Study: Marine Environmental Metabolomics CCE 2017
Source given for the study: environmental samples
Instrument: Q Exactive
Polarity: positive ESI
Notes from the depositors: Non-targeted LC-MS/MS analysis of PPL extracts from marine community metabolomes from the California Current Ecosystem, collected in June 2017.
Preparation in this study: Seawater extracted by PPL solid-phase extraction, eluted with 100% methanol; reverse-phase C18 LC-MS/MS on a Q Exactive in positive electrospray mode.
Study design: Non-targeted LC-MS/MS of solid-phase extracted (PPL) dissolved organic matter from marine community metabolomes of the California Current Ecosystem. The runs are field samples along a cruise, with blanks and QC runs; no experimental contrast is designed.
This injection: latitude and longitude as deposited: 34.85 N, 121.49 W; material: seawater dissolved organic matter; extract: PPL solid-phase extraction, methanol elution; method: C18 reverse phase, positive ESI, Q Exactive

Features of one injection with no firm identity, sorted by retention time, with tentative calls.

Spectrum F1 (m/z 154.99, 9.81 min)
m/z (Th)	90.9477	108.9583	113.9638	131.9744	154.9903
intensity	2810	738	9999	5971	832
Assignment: Reads as iron adduct ion (FeC4H7N2O+). Confidence 0.92.

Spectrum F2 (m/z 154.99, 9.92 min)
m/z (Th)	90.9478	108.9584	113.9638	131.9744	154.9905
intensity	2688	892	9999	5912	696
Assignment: Reads as iron adduct ion (FeC4H7N2O+). Confidence 0.92.

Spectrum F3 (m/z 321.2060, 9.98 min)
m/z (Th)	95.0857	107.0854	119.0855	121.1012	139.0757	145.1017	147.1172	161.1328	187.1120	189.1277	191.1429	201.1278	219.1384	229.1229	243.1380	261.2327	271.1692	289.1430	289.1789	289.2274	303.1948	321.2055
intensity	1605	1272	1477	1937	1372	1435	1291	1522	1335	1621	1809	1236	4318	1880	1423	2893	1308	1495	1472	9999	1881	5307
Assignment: Small ions: 161.1328 C12H17+, 147.1172 C11H15+, 139.0757 C8H11O2+, 121.1012 C9H13+, 119.0855 C9H11+, 107.0854 C8H11+, 95.0857 C7H11+.

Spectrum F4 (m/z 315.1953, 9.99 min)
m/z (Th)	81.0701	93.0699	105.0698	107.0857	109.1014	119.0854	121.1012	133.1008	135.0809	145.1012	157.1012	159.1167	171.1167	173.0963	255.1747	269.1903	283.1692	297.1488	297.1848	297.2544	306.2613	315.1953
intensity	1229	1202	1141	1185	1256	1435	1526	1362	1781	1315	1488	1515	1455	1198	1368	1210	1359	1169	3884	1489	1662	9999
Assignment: Small ions: 135.0809 C9H11O+, 121.1012 C9H13+, 119.0854 C9H11+, 109.1014 C8H13+, 107.0857 C8H11+, 105.0698 C8H9+, 93.0699 C7H9+, 81.0701 C6H9+.

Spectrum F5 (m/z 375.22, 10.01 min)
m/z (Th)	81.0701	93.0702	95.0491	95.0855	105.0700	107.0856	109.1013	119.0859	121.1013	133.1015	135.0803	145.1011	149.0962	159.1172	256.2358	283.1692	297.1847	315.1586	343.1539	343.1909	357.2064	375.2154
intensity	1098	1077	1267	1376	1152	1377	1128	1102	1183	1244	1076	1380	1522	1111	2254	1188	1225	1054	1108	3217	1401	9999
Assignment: Small ions: 149.0962 C10H13O+, 121.1013 C9H13+, 119.0859 C9H11+, 109.1013 C8H13+, 107.0856 C8H11+, 105.0700 C8H9+, 95.0855 C7H11+, 95.0491 C6H7O+.

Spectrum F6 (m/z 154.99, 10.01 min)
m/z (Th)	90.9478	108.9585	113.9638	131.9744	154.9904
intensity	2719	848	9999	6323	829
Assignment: Reads as iron adduct ion (FeC4H7N2O+). Confidence 0.92.

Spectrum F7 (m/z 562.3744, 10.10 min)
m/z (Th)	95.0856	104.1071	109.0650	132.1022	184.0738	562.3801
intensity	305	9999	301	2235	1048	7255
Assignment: Small ions: 132.1022 C6H14NO2+, 104.1071 C5H14NO+. Often a marker: 104.1071 (choline); isomers are possible.

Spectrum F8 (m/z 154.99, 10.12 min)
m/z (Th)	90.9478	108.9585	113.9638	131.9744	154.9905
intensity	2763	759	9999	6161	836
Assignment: Reads as iron adduct ion (FeC4H7N2O+). Confidence 0.92.

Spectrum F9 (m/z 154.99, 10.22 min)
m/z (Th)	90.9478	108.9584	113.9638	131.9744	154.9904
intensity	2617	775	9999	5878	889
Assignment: Reads as iron adduct ion (FeC4H7N2O+). Confidence 0.92.

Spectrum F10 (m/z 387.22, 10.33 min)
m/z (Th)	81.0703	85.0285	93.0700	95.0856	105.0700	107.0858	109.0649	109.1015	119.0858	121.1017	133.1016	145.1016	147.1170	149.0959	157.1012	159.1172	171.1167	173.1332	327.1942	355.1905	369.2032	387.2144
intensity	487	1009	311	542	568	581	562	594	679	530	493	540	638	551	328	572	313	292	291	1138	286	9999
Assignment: Small ions: 149.0959 C10H13O+, 147.1170 C11H15+, 119.0858 C9H11+, 109.1015 C8H13+, 109.0649 C7H9O+, 107.0858 C8H11+, 105.0700 C8H9+, 85.0285 C4H5O2+.

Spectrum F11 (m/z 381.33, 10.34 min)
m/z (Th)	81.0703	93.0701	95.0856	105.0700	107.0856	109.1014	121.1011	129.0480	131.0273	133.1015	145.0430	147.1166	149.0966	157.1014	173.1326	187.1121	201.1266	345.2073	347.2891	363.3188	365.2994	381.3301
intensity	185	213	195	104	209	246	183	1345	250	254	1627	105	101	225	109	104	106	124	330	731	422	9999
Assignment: Small ions: 173.1326 C13H17+, 147.1166 C11H15+, 121.1011 C9H13+, 109.1014 C8H13+, 107.0856 C8H11+, 95.0856 C7H11+, 93.0701 C7H9+, 81.0703 C6H9+.

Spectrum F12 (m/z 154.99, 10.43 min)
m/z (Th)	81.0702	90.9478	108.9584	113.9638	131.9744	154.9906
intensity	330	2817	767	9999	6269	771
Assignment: Reads as iron adduct ion (FeC4H7N2O+). Confidence 0.92.

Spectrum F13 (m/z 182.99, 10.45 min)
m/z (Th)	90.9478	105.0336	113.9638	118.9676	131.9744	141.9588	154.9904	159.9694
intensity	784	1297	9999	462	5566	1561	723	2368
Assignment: Reads as inorganic or metal-containing ion. Confidence 0.80.

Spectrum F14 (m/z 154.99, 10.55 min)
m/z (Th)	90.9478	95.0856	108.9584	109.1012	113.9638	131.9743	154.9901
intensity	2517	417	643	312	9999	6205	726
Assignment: Reads as iron adduct ion (FeC4H7N2O+). Confidence 0.92.

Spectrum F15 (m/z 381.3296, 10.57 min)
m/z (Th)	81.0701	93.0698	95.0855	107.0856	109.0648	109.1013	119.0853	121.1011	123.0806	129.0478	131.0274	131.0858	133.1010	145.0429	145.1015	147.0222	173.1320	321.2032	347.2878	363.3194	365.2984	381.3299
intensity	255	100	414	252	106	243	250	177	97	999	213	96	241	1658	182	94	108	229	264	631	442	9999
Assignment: Small ions: 121.1011 C9H13+, 119.0853 C9H11+, 109.1013 C8H13+, 109.0648 C7H9O+, 107.0856 C8H11+, 95.0855 C7H11+, 93.0698 C7H9+, 81.0701 C6H9+.
